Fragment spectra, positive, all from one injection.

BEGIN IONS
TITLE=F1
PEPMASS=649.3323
89.0595 100
649.3307 92 C32H46N6NaO7+ (precursor)
536.2468 85 C26H35N5NaO6+
133.0857 49
87.0438 24 C4H7O2+
439.1951 18
292.1270 10 C12H19N3NaO4+
405.2106 9
177.1121 8
86.0962 5 C5H12N+
393.1899 5
131.0701 4 C6H11O3+
552.2793 4
END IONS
[M+Na]+ of C32H46N6O7; a weak lead is Isoleucine, L-prolyl-phenylalanyl-prolylglycyl-prolyl-, CCC(C)C(NC(=O)C1CCCN1C(=O)CNC(=O)C1CCCN1C(=O)C(Cc1ccccc1)NC(=O)C1CCCN1)C(=O)O or something close to it. This scan alone may not settle the call. (p = 0.54). RT = 286 s.
Chance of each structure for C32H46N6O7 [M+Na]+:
  0.54 Isoleucine, L-prolyl-phenylalanyl-prolylglycyl-prolyl-, CCC(C)C(NC(=O)C1CCCN1C(=O)CNC(=O)C1CCCN1C(=O)C(Cc1ccccc1)NC(=O)C1CCCN1)C(=O)O
  0.46 not listed

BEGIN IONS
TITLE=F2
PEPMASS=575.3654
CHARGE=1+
89.0594 100 C4H9O2+
133.0858 53
87.0438 17 C4H7O2+
177.1123 9 C8H17O4+
131.0702 4
END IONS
[M+H]+ of C26H54O13; a weak lead is OCCOCCOCCOCCOCCOCCCCOCCOCCOCCOCCOCCOCCO or something close to it. (p = 0.51). RT = 292 s

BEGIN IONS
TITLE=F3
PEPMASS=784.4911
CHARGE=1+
89.0596 100 C4H9O2+
133.0860 89
329.1834 80 C16H27NO6+•
330.1854 51 C23H24NO+
344.1830 49 C17H28O7+•
243.1347 47
212.1035 32 C11H16O4+•
86.0963 32
215.1400 25
227.1030 24
87.0439 22 C4H7O2+
588.3080 20
244.1378 17
177.1125 17 C8H17O4+
356.2206 17 C22H30NO3+
217.1337 16
120.0805 13
357.2217 13 C26H29O+
171.0765 12
213.1072 10
197.1287 10
199.1074 10
169.1340 9
213.0869 9
232.1299 9
116.0707 9
229.1192 9
127.0865 9
456.2928 8
129.1018 8
143.1184 7
115.0866 7
442.2689 7
86.0599 7
245.1111 7
767.4649 7 C34H71O18+ loss of NH3
END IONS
Best ion formula, uncertain: C34H74NO18+. (p = 0.79). RT = 289 s

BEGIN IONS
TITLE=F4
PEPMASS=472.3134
101.0595 100 C5H9O2+
89.0594 48
103.0387 30 C4H7O3+
70.0649 29 C4H8N+
159.0916 26 C10H11N2+
133.0858 24
86.0962 13 C5H12N+
87.0438 12 C4H7O2+
147.1015 10 C7H15O3+
117.0544 9 C5H9O3+
115.0752 9 C6H11O2+
103.0751 8 C5H11O2+
145.0858 6 C7H13O3+
127.0865 6 C6H11N2O+
155.0813 6 C7H11N2O2+
301.1553 5
97.0645 5 C6H9O+
120.0806 4 C8H10N+
341.1619 4
244.1083 4
187.0867 3
217.1338 3
END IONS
C22H42N5O6+; most likely C22H41N5O6 as [M+H]+. No structure assigned. This scan alone may not settle the call. (p = 0.75). RT = 293 s

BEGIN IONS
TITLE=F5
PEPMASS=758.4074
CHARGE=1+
344.1822 100
227.1030 41
588.3031 36 C29H42N5O8+
217.1339 27 C13H17N2O+
199.1079 21 C9H15N2O3+
229.1187 13
245.1287 11 C14H17N2O2+
268.1663 6 C13H22N3O3+
491.2505 5 C24H35N4O7+
326.1719 5
415.2351 4
387.2404 4
758.4075 4 C37H56N7O10+ (precursor)
471.2247 3
247.1294 3
END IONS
C37H56N7O10+; most likely C37H55N7O10 as [M+H]+. No structure assigned. (p = 0.86). RT = 288 s.
Chance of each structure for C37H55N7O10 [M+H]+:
  0.22 CC(NC(=O)C(N)C(C)C)C(=O)N1CCCC1C(=O)NC(Cc1ccccc1)C(=O)N1CCCC1C(=O)NC(CCC(=O)O)C(=O)NC(C(=O)O)C(C)C (in silico)
  0.78 not listed

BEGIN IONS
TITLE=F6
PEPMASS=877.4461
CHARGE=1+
877.4420 100 C44H61N8O11+ (precursor)
470.2605 94
337.2235 45
183.1491 42 C10H19N2O+
365.2181 30
155.0813 29 C7H11N2O2+
316.1867 25
233.1285 20 C13H17N2O2+
120.0806 17 C8H10N+
617.3282 17
136.0755 16 C8H10NO+
261.1234 15 C14H17N2O3+
211.1440 14 C11H19N2O2+
217.1338 14 C13H17N2O+
373.2083 12
127.0865 11 C6H11N2O+
268.1659 10 C13H22N3O3+
390.1826 10
252.1344 9 C12H18N3O3+
245.1285 9 C14H17N2O2+
240.1706 8 C12H22N3O2+
772.3999 6
408.1920 6
505.2448 5
562.2671 4
399.2044 3
744.4045 3
484.2888 3
298.1760 3
END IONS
C44H61N8O11+; most likely C44H60N8O11 as [M+H]+. No structure assigned. (p = 0.72). RT = 289 s

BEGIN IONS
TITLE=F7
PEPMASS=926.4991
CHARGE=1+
682.3915 100
926.4960 79 C45H68N9O12+ (precursor)
583.3239 57
455.2651 39
342.1808 30 C19H24N3O3+
554.3338 23
169.1332 23 C9H17N2O+
654.3974 22
827.4279 21 C40H59N8O11+ loss of C5H9NO
217.1333 20 C13H17N2O+
427.2707 20
245.1286 17 C14H17N2O2+
120.0803 16 C8H10N+
486.2693 16
472.2914 16
197.1279 15 C10H17N2O2+
358.2122 14 C20H28N3O3+
355.1610 13
441.2494 12
526.3386 9
555.3297 7
245.1096 7
730.3777 7
294.1816 7 C15H24N3O3+
98.0596 6 C5H8NO+
373.1729 6
375.2403 6
148.0598 5 C5H10NO4+
413.2546 5
126.0545 5 C6H8NO2+
195.1125 5 C10H15N2O2+
314.1862 5 C18H24N3O2+
171.0759 5 C7H11N2O3+
209.0919 4 C10H13N2O3+
233.1644 4
425.2200 4
END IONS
[M+H]+ of C45H67N9O12; a weak lead is CCC(C)C(NC(=O)C(Cc1ccccc1)NC(=O)C1CCCN1C(=O)C1CCCN1C(=O)C(N)C(C)C)C(=O)NC(CCC(N)=O)C(=O)N1CCCC1C(=O)NC(CCC(=O)O)C(=O)O or something close to it. (p = 0.50). RT = 287 s

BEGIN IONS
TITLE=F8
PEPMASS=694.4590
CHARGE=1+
89.0596 100 C4H9O2+
133.0859 66
87.0440 19 C4H7O2+
177.1123 14 C8H17O4+
694.4560 9 C31H68NO15+ (precursor)
131.0702 5 C6H11O3+
86.0963 4
221.1386 4
175.0966 4
120.0808 3
649.3995 3
END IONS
C31H68NO15+; most likely C31H64O15 as [M+NH4]+. No structure assigned. (p = 0.84). RT = 287 s

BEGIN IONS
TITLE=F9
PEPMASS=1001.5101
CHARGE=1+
1001.5037 100 C50H69N10O12+ (precursor)
337.2233 47
594.3236 42
365.2180 32
230.1136 30 C9H16N3O4+
183.1490 23 C10H19N2O+
155.0812 17 C7H11N2O2+
772.3997 16
233.1285 10 C13H17N2O2+
252.1342 10 C12H18N3O3+
744.4049 10
741.3917 8
261.1233 7 C14H17N2O3+
409.2929 7
136.0755 7 C8H10NO+
577.2977 7
217.1335 6 C13H17N2O+
120.0805 6 C8H10N+
984.4775 6 C50H66N9O12+ loss of NH3
240.1707 6 C12H22N3O2+
484.2913 6
390.1818 5
245.1285 5 C14H17N2O2+
528.2799 4
427.3032 4
512.2856 4
476.2539 4
301.1910 4 C18H25N2O2+
408.1919 4
127.0864 3 C6H11N2O+
562.2659 3
500.2859 3
329.1857 3 C19H25N2O3+
440.2503 3
609.3381 3
399.2029 2
END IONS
[M+H]+ of C50H68N10O12; a weak lead is CCC(C)C(NC(=O)C1CCCN1C(=O)CNC(=O)C1CCCN1C(=O)C(Cc1ccccc1)NC(=O)C1CCCN1C(=O)C(N)Cc1ccc(O)cc1)C(=O)N1CCCC1C(=O)NC(CC(N)=O)C(=O)O or something close to it. Class: Carboxylic acids and derivatives. (p = 0.51). RT = 290 s.
Chance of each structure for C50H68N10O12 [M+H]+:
  0.38 CCC(C)C(NC(=O)C1CCCN1C(=O)CNC(=O)C1CCCN1C(=O)C(Cc1ccccc1)NC(=O)C1CCCN1C(=O)C(N)Cc1ccc(O)cc1)C(=O)N1CCCC1C(=O)NC(CC(N)=O)C(=O)O
  0.62 not listed

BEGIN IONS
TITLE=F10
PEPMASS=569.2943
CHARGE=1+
569.2936 100 C25H41N6O9+ (precursor)
197.1277 36 C10H17N2O2+
86.0958 28 C5H12N+
296.1958 21 C15H26N3O3+
367.2325 21
116.0699 15 C5H10NO2+
169.1328 11 C9H17N2O+
110.0707 8 C5H8N3+
183.1487 7 C10H19N2O+
120.0801 6 C8H10N+
245.1129 4 C10H17N2O5+
211.1437 4 C11H19N2O2+
324.1442 4 C16H22NO6+
159.0917 3 C10H11N2+
325.1488 3 C13H25O9+
297.1540 3 C12H25O8+
296.1570 3 C9H22N5O6+
268.2010 3 C14H26N3O2+
325.1859 3
155.0806 3 C7H11N2O2+
84.0439 3 C4H6NO+
84.0807 3 C5H10N+
141.1017 3 C7H13N2O+
201.1220 3
143.1174 2 C7H15N2O+
127.0865 2 C6H11N2O+
157.1332 2 C8H17N2O+
212.1030 2 C9H14N3O3+
211.1794 2
129.1022 2 C6H13N2O+
130.0649 2 C9H8N+
226.1185 2 C10H16N3O3+
183.1117 2
290.1610 2
284.1247 2 C12H18N3O5+
283.1389 2
END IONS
C25H41N6O9+; most likely C25H40N6O9 as [M+H]+. No structure assigned. This scan alone may not settle the call. (p = 0.90). RT = 287 s

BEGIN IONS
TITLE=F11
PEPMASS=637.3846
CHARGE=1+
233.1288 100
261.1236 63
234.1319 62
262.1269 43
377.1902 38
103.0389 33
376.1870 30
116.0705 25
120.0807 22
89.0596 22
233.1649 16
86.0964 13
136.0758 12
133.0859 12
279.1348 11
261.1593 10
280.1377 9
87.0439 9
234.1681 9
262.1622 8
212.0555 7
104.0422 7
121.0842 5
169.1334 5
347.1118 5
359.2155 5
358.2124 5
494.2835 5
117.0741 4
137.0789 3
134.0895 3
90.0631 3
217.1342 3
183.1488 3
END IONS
Fragments with one fitting formula: 169.1334 C9H17N2O+, 136.0758 C8H10NO+, 120.0807 C8H10N+, 116.0705 C5H10NO2+, 103.0389 C4H7O3+, 89.0596 C4H9O2+, 87.0439 C4H7O2+, 86.0964 C5H12N+. Often a marker: 120.0807 (phenylalanine immonium), 89.0596 (polyethylene glycol unit); isomers are possible. RT = 287 s

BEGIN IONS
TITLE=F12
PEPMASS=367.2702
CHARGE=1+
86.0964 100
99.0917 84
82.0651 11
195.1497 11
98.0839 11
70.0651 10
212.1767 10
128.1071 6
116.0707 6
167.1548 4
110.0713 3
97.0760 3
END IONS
Ranked ion formulas (unconfirmed): C19H35N4O3+, score 0.55. Top candidate: [M+H]+ of C19H34N4O3. Under C19H35N4O3+: assigned ions: 195.1497 C11H19N2O+, 167.1548 C10H19N2+, 128.1071 C7H14NO+, 116.0707 C5H10NO2+, 99.0917 C5H11N2+, 86.0964 C5H12N+, 82.0651 C5H8N+, 70.0651 C4H8N+. RT = 291 s

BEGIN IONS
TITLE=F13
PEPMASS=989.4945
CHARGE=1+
229.1547 100 C11H21N2O3+
440.2503 95
212.1030 38 C9H14N3O3+
207.1129 29 C11H15N2O2+
989.4889 20 C45H69N10O15+ (precursor)
550.2503 15
437.1667 15
167.0814 9 C8H11N2O2+
235.1077 9 C12H15N2O3+
761.3419 8 C29H49N10O14+
120.0806 7 C8H10N+
184.1079 7 C8H14N3O2+
419.1574 7
522.2534 7
195.0763 6 C9H11N2O3+
309.1468 6
343.1975 6
532.2399 5
264.1344 4 C13H18N3O3+
423.2241 4
275.1758 4
322.1409 4
326.1718 3
171.0766 3
183.1487 3
END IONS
C45H69N10O15+; most likely C45H68N10O15 as [M+H]+. No structure assigned. (p = 0.84). RT = 291 s

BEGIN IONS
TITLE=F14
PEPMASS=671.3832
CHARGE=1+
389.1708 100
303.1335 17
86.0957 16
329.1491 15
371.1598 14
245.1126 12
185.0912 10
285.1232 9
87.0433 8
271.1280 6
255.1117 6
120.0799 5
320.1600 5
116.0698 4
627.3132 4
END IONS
Fragments with one fitting formula: 87.0433 C4H7O2+, 86.0957 C5H12N+. Often a marker: 86.0957 (leucine or isoleucine immonium); isomers are possible. RT = 289 s

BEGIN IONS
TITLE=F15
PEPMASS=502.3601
89.0594 100 C4H9O2+
70.0648 91
133.0857 56
230.1138 39
147.1013 23 C7H15O3+
103.0750 17 C5H11O2+
231.1168 13
87.0437 13 C4H7O2+
71.0682 11
177.1120 11 C8H17O4+
213.0870 9
101.0594 9 C5H9O2+
86.0961 8
183.1491 7
155.0812 7
191.1278 7 C9H19O4+
133.0607 5
457.3013 5 C21H45O10+ loss of C2H7N
337.2237 5
502.3588 5 C23H52NO10+ (precursor)
120.0805 5
233.1286 4
232.1188 4
235.1544 3
72.0805 3
217.1335 3
297.1912 3
136.0755 3
131.0700 3
END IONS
Best ion formula, uncertain: C23H52NO10+. This scan alone may not settle the call. (p = 0.89). RT = 290 s

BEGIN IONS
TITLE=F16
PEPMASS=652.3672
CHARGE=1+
183.1493 100 C10H19N2O+
326.2078 90
211.1442 75 C11H19N2O2+
116.0705 46 C5H10NO2+
89.0596 35 C4H9O2+
87.0439 32 C4H7O2+
280.1298 26
277.1301 25 C13H17N4O3+
133.0859 22
425.2764 21
487.2658 19
249.1348 19 C12H17N4O2+
181.0973 19 C9H13N2O2+
459.2719 13
86.0963 13 C5H12N+
506.2970 12 C25H40N5O6+
229.1551 12 C11H21N2O3+
391.2350 11 C20H31N4O4+
209.1288 11 C11H17N2O2+
377.1825 11 C18H25N4O5+
374.1827 10 C18H24N5O4+
278.1504 8 C14H20N3O3+
602.3295 7 C29H44N7O7+ loss of CH6O2
248.1031 7 C12H14N3O3+
490.2654 7 C24H36N5O6+
237.1238 6 C12H17N2O3+
363.2398 6 C19H31N4O3+
346.1877 6 C17H24N5O3+
101.0597 6 C5H9O2+
439.2919 5
127.0754 5 C7H11O2+
177.1121 5 C8H17O4+
220.1083 5 C11H14N3O2+
406.2094 5 C19H28N5O5+
519.2915 5 C25H39N6O6+
252.1350 5 C12H18N3O3+
END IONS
C30H50N7O9+; most likely C30H49N7O9 as [M+H]+. No structure assigned. This scan alone may not settle the call. (p = 0.75). RT = 288 s

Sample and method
Species: Burkholderia
Mass spectrometer: Orbitrap ID-X
Extract: XAD resin
Medium: M20
Method: Orbitrap ID-X LC-MS/MS
Study: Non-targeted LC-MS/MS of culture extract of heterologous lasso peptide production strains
